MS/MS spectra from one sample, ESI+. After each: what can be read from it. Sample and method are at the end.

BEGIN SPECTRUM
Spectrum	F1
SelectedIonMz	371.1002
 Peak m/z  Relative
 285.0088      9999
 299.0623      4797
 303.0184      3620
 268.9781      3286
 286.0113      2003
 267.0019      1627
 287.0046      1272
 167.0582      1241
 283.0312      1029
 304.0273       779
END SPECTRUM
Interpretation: Likely siloxane background ion. tR 7.7 min.

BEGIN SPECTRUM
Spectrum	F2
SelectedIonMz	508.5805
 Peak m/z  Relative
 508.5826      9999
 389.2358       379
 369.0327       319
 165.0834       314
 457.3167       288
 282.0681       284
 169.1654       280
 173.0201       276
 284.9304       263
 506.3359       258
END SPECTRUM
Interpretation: Ion formula C35H74N+; adduct and structure open. This scan alone may not settle the call. tR 7.0 min.

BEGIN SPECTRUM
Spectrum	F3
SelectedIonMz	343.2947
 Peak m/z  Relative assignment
 240.2346      9999 C15H30NO+ loss of C4H9NO2
 183.1776      2207
 241.2357      1749
 297.0191       705
 197.0477       595
 109.1071       577
 327.2844       568
 238.9629       558
 133.9713       549
 259.0905       513
END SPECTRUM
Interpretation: Ion formula C19H39N2O3+; adduct and structure open. This scan alone may not settle the call. tR 4.8 min.

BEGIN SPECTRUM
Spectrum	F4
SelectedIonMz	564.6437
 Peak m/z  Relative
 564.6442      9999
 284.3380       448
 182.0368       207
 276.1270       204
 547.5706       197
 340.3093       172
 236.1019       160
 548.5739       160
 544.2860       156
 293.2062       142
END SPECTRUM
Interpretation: Tentative composition C39H82N+. This scan alone may not settle the call. tR 7.4 min.

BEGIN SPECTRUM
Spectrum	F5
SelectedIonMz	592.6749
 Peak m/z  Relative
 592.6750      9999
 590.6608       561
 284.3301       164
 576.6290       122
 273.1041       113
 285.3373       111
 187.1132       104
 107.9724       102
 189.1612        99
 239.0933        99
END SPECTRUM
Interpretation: Tentative composition C41H86N+. tR 7.8 min.

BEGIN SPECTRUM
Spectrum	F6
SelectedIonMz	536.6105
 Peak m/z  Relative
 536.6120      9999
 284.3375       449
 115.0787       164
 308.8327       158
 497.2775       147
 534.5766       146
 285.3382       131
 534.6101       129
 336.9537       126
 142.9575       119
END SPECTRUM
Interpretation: Tentative composition C37H78N+. This scan alone may not settle the call. tR 7.0 min.

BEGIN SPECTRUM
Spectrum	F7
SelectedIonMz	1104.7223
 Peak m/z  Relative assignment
 682.6332      9999 C42H85NO3P+
 683.6429      3952
 684.6312      1171
 664.6313       776
 300.2903       638 C18H38NO2+
 684.6703       568 C46H86NO2+
 665.6332       536
 685.6296       536 C42H86O4P+
 283.2798       430
 806.5932       386
END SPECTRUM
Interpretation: Tentatively MIPC-D (C24), CCCCCCCCCCCCCCCCCCCCCC(O)C(O)C(=O)NC(COP(=O)(O)OC1C(O)C(O)C(O)C(O)C1OC1OC(CO)C(O)C(O)C1O)C(O)C(O)CCCCCCCCCCCCCC or a related isomer (C54H106NO19P, [M+H]+). tR 7.4 min.
Structure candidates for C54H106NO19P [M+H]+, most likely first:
- MIPC-D (C24), CCCCCCCCCCCCCCCCCCCCCC(O)C(O)C(=O)NC(COP(=O)(O)OC1C(O)C(O)C(O)C(O)C1OC1OC(CO)C(O)C(O)C1O)C(O)C(O)CCCCCCCCCCCCCC 10%
- something else 90%

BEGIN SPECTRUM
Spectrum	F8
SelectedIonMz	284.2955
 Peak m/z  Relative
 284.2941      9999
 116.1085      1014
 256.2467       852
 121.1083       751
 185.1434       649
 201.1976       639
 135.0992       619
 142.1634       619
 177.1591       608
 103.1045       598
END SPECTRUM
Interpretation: Tentative composition C18H38NO+. This scan alone may not settle the call. tR 7.8 min.

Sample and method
Acquired on: maXis
Run type: blank
Project: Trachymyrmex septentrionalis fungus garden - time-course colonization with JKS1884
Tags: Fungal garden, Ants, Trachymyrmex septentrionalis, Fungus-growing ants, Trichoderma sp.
